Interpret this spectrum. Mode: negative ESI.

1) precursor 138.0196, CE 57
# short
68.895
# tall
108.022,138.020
The ion is C6H4NO3-. A better scan would help confirm this. Observed at 1.1 min.

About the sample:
Organism listed for the study: Eggerthella lenta
MS platform: Thermo Q Exactive HF hybrid Orbitrap
Run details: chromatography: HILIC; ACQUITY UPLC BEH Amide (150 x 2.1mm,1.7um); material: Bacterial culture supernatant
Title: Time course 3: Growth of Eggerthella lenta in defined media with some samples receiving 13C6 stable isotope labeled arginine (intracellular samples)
